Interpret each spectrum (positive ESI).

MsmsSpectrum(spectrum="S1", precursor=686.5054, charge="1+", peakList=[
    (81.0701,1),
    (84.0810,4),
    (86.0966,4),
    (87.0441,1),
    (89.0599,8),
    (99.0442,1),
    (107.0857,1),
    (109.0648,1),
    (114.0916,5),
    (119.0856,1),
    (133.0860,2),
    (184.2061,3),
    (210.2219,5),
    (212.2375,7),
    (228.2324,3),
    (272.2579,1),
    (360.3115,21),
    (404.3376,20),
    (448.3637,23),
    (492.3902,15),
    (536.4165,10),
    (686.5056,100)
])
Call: Ion formula probably C34H72NO12+. Confidence 0.56. RT = 7.9 min.
Peaks: 81.0701: C6H9+ | 84.0810: C5H10N+ | 86.0966: C5H12N+ | 87.0441: C4H7O2+ | 89.0599: C4H9O2+ | 99.0442: C5H7O2+ | 107.0857: C8H11+ | 109.0648: C7H9O+ | 114.0916: C6H12NO+ | 119.0856: C9H11+ | 133.0860: C6H13O3+ | 184.2061: C12H26N+ | 210.2219: C14H28N+ | 212.2375: C14H30N+ | 228.2324: C14H30NO+ | 272.2579: C16H34NO2+ | 360.3115: C20H42NO4+ | 404.3376: C22H46NO5+ | 448.3637: C24H50NO6+ | 492.3902: C26H54NO7+ | 536.4165: C28H58NO8+ | 686.5056: C34H72NO12+ (precursor)
Chance of each structure for C34H71NO12 [M+H]+: CCCCCCCCCCN(CCOCCOCCOCCOCCOCCO)CCOCCOCCOCCOCCOCCO (in silico) (13%) | other (87%)

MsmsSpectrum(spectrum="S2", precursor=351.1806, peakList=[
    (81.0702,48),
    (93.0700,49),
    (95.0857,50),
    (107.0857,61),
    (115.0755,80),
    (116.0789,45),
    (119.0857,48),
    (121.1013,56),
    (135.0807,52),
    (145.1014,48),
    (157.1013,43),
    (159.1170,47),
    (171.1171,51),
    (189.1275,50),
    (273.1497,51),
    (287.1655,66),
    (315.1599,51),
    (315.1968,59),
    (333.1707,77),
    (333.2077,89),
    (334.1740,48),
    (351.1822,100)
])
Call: Composition C19H27O6+; not identified further. Confidence 0.99. RT = 7.8 min.
Peaks: 81.0702: C6H9+ | 93.0700: C7H9+ | 95.0857: C7H11+ | 107.0857: C8H11+ | 115.0755: C6H11O2+ | 119.0857: C9H11+ | 121.1013: C9H13+ | 135.0807: C9H11O+ | 145.1014: C11H13+ | 157.1013: C12H13+ | 159.1170: C12H15+ | 171.1171: C13H15+ | 189.1275: C13H17O+ | 273.1497: C17H21O3+ | 315.1599: C19H23O4+ | 333.1707: C19H25O5+ | 351.1822: C19H27O6+ (precursor)

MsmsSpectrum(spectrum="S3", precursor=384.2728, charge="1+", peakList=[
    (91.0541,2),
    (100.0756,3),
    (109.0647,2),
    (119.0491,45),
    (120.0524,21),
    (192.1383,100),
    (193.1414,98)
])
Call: Ion formula probably C24H35N2O2+. What was isolated is the M+1 isotope of that ion. Confidence 0.82. RT = 7.9 min

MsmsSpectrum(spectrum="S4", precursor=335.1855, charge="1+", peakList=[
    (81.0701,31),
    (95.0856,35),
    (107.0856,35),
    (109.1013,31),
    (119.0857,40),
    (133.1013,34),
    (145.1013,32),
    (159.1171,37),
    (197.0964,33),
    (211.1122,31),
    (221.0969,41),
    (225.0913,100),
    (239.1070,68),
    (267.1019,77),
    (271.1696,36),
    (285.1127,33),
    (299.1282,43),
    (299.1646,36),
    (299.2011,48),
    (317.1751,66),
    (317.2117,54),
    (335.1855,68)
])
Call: Ion formula probably C19H27O5+. Confidence 0.82. RT = 7.7 min.
Peaks: 81.0701: C6H9+ | 95.0856: C7H11+ | 107.0856: C8H11+ | 109.1013: C8H13+ | 119.0857: C9H11+ | 133.1013: C10H13+ | 145.1013: C11H13+ | 159.1171: C12H15+ | 221.0969: C16H13O+ | 239.1070: C16H15O2+ | 271.1696: C18H23O2+ | 299.1646: C19H23O3+ | 317.1751: C19H25O4+ | 335.1855: C19H27O5+ (precursor)

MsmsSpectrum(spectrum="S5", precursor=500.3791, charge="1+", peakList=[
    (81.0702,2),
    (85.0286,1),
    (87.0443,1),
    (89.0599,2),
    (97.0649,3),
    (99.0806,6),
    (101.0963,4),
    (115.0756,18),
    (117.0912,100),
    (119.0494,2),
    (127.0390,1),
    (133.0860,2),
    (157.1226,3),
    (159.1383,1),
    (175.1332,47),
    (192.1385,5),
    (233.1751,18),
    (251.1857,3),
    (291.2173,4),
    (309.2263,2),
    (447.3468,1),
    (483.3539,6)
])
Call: Likely PPG (8), CC(O)COC(C)COC(C)COC(C)COC(C)COC(C)COC(C)COC(C)CO (C24H50O9, [M+NH4]+). Class: Organooxygen compounds. Confidence 0.77. RT = 8.0 min.
Peaks: 99.0806: C6H11O+ | 101.0963: C6H13O+ | 115.0756: C6H11O2+ | 117.0912: C6H13O2+ | 175.1332: C9H19O3+ | 192.1385: C12H18NO+ | 233.1751: C12H25O4+ | 483.3539: C24H51O9+
Chance of each structure for C24H50O9 [M+NH4]+: PPG (8), CC(O)COC(C)COC(C)COC(C)COC(C)COC(C)COC(C)COC(C)CO (77%) | OCCCOCCCOCCCOCCCOCCCOCCCOCCCOCCCO (5%) | CC(O)COC(C)COC(C)COC(C)COCC(C)OCC(C)OCC(C)OCC(C)O (4%) | other (14%)

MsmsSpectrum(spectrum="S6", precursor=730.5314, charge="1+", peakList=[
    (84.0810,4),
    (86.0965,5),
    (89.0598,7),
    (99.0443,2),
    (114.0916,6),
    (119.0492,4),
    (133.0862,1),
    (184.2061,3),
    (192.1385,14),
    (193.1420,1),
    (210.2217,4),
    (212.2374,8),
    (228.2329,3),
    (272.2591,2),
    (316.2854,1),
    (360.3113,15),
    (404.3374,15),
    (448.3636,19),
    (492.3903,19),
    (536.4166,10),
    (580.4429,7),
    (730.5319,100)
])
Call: Ion formula probably C36H76NO13+. Confidence 0.55. RT = 7.9 min.
Peaks: 84.0810: C5H10N+ | 86.0965: C5H12N+ | 89.0598: C4H9O2+ | 99.0443: C5H7O2+ | 114.0916: C6H12NO+ | 119.0492: C8H7O+ | 133.0862: C6H13O3+ | 184.2061: C12H26N+ | 192.1385: C12H18NO+ | 210.2217: C14H28N+ | 212.2374: C14H30N+ | 228.2329: C14H30NO+ | 272.2591: C16H34NO2+ | 316.2854: C18H38NO3+ | 360.3113: C20H42NO4+ | 404.3374: C22H46NO5+ | 448.3636: C24H50NO6+ | 492.3903: C26H54NO7+ | 536.4166: C28H58NO8+ | 580.4429: C30H62NO9+ | 730.5319: C36H76NO13+ (precursor)

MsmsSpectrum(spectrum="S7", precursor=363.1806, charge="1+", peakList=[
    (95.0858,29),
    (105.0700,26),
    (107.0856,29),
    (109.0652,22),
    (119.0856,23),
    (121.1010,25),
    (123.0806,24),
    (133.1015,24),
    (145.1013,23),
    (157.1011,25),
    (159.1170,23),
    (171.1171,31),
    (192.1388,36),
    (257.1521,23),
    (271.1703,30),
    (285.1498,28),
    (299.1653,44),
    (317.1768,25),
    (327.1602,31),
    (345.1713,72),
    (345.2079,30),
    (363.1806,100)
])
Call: C20H27O6+; most likely C20H26O6 as [M+H]+. No structure assigned. Confidence 0.88. RT = 7.9 min.
Peaks: 95.0858: C7H11+ | 105.0700: C8H9+ | 107.0856: C8H11+ | 109.0652: C7H9O+ | 119.0856: C9H11+ | 121.1010: C9H13+ | 123.0806: C8H11O+ | 133.1015: C10H13+ | 145.1013: C11H13+ | 157.1011: C12H13+ | 159.1170: C12H15+ | 171.1171: C13H15+ | 271.1703: C18H23O2+ | 285.1498: C18H21O3+ | 299.1653: C19H23O3+ | 327.1602: C20H23O4+ | 363.1806: C20H27O6+ (precursor)

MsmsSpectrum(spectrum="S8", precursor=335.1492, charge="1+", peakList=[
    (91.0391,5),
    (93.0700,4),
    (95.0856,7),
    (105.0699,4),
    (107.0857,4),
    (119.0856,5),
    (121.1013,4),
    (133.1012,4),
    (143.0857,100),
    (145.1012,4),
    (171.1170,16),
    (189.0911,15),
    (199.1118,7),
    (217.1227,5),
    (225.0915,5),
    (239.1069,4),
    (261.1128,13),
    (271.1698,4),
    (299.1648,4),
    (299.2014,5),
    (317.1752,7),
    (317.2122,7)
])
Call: Ion formula probably C18H23O6+. Confidence 0.75. RT = 7.8 min.
Peaks: 91.0391: C3H7O3+ | 95.0856: C7H11+ | 105.0699: C8H9+ | 119.0856: C9H11+ | 133.1012: C10H13+ | 143.0857: C11H11+ | 171.1170: C13H15+ | 189.0911: C12H13O2+ | 199.1118: C14H15O+ | 217.1227: C14H17O2+ | 225.0915: C15H13O2+ | 239.1069: C16H15O2+ | 261.1128: C15H17O4+

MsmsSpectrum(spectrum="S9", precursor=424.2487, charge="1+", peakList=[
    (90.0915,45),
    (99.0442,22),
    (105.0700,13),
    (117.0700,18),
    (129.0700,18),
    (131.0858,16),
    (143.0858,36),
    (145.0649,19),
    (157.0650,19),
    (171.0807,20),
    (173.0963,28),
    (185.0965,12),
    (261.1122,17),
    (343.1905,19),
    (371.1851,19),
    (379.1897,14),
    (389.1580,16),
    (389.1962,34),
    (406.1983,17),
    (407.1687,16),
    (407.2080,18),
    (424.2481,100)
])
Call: Fragments with one fitting formula: 143.0858 C11H11+, 131.0858 C10H11+, 129.0700 C10H9+, 117.0700 C9H9+, 105.0700 C8H9+, 99.0442 C5H7O2+, 90.0915 C4H12NO+. No confident formula. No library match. RT = 7.8 min

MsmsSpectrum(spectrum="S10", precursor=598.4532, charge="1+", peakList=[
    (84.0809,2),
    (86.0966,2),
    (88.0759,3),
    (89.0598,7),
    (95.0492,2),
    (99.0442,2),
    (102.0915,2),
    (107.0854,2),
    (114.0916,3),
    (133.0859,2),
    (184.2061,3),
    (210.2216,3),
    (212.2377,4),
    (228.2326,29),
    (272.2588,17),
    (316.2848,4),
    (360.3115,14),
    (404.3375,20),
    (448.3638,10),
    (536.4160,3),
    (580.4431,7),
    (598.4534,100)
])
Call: Neutral losses: H2O to 580.4431. Ranked ion formulas (unconfirmed): C30H64NO10+ 0.88. Top candidate: [M+H]+ of C30H63NO10. Under C30H64NO10+: fragments: 580.4431 C30H62NO9+, 536.4160 C28H58NO8+, 448.3638 C24H50NO6+, 404.3375 C22H46NO5+, 360.3115 C20H42NO4+, 316.2848 C18H38NO3+, 272.2588 C16H34NO2+, 228.2326 C14H30NO+, 212.2377 C14H30N+, 210.2216 C14H28N+, 184.2061 C12H26N+, 133.0859 C6H13O3+, 114.0916 C6H12NO+, 107.0854 C8H11+, 102.0915 C5H12NO+, 99.0442 C5H7O2+, 95.0492 C6H7O+, 89.0598 C4H9O2+, 88.0759 C4H10NO+, 86.0966 C5H12N+, 84.0809 C5H10N+. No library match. RT = 7.8 min

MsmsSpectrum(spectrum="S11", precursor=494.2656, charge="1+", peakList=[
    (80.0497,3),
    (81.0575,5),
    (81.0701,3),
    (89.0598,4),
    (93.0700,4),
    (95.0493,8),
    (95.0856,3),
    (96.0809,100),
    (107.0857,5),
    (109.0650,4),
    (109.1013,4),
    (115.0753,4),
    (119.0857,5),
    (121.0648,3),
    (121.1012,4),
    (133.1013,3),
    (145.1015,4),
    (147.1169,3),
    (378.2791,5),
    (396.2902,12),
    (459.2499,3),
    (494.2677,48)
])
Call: Ranked ion formulas (unconfirmed): C28H36N3O5+ 0.80. Top candidate: [M+H]+ of C28H35N3O5. Under C28H36N3O5+: fragments: 378.2791 C26H36NO+, 121.1012 C9H13+, 119.0857 C9H11+, 109.1013 C8H13+, 107.0857 C8H11+, 96.0809 C6H10N+, 95.0493 C6H7O+. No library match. RT = 7.9 min

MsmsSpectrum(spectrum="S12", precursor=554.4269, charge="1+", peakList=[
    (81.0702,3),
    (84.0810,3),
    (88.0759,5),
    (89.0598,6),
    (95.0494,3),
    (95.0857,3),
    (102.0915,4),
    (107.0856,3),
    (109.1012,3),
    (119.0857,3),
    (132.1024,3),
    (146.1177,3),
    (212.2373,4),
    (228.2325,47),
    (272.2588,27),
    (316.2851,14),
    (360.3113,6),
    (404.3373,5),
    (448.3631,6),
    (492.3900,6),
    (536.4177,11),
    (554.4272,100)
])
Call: C28H60NO9+; most likely C28H59NO9 as [M+H]+. No structure assigned. This scan alone may not settle the call. Confidence 0.72. RT = 7.7 min.
Peaks: 81.0702: C6H9+ | 84.0810: C5H10N+ | 88.0759: C4H10NO+ | 89.0598: C4H9O2+ | 95.0494: C6H7O+ | 95.0857: C7H11+ | 102.0915: C5H12NO+ | 107.0856: C8H11+ | 109.1012: C8H13+ | 119.0857: C9H11+ | 132.1024: C6H14NO2+ | 146.1177: C7H16NO2+ | 212.2373: C14H30N+ | 228.2325: C14H30NO+ | 272.2588: C16H34NO2+ | 316.2851: C18H38NO3+ | 360.3113: C20H42NO4+ | 404.3373: C22H46NO5+ | 448.3631: C24H50NO6+ | 492.3900: C26H54NO7+ | 536.4177: C28H58NO8+ | 554.4272: C28H60NO9+ (precursor)
Chance of each structure for C28H59NO9 [M+H]+: CCCCCCCCCCN(CCOCCOCCOCCO)CCOCCOCCOCCOCCO (in silico) (15%) | other (85%)

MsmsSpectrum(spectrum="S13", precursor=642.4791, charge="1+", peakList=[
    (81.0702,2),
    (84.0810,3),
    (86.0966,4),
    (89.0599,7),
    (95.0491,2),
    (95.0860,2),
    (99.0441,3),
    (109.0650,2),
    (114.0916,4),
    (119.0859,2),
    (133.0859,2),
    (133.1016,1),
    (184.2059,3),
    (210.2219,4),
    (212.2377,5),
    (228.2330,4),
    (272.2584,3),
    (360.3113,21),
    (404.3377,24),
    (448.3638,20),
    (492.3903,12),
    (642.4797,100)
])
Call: Ion formula probably C32H68NO11+. Confidence 0.54. RT = 7.8 min.
Peaks: 81.0702: C6H9+ | 84.0810: C5H10N+ | 86.0966: C5H12N+ | 89.0599: C4H9O2+ | 95.0491: C6H7O+ | 95.0860: C7H11+ | 99.0441: C5H7O2+ | 109.0650: C7H9O+ | 114.0916: C6H12NO+ | 119.0859: C9H11+ | 133.0859: C6H13O3+ | 133.1016: C10H13+ | 184.2059: C12H26N+ | 210.2219: C14H28N+ | 212.2377: C14H30N+ | 228.2330: C14H30NO+ | 272.2584: C16H34NO2+ | 360.3113: C20H42NO4+ | 404.3377: C22H46NO5+ | 448.3638: C24H50NO6+ | 492.3903: C26H54NO7+ | 642.4797: C32H68NO11+ (precursor)

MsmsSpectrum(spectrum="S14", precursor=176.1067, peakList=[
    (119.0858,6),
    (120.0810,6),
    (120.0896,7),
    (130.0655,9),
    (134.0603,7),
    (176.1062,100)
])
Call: Ion formula probably C11H14NO+. Confidence 0.72. RT = 7.9 min.
Peaks: 119.0858: C9H11+ | 120.0810: C8H10N+ | 130.0655: C9H8N+ | 134.0603: C8H8NO+ | 176.1062: C11H14NO+ (precursor)

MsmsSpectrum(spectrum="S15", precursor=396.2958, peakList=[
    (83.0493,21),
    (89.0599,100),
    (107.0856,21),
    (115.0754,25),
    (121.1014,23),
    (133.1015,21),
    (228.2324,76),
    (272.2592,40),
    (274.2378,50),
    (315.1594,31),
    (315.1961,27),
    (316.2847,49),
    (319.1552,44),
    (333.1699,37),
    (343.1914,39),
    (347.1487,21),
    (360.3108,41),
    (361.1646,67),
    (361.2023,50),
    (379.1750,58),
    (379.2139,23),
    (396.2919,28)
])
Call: Fragments with one fitting formula: 133.1015 C10H13+, 121.1014 C9H13+, 115.0754 C6H11O2+, 107.0856 C8H11+, 89.0599 C4H9O2+, 83.0493 C5H7O+. Possible markers: 89.0599 (polyethylene glycol unit). No confident formula. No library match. RT = 7.9 min

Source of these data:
Source given for the study: environmental samples
Instrument: Q Exactive
Preparation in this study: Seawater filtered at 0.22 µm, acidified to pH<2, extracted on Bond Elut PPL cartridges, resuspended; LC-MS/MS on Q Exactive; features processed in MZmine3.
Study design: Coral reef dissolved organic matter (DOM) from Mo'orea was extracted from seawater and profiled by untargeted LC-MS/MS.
Setting: coral reef, Mo'orea
Material: seawater DOM (PPL extract)
Method: Q Exactive LC-MS/MS, PPL extract
Study: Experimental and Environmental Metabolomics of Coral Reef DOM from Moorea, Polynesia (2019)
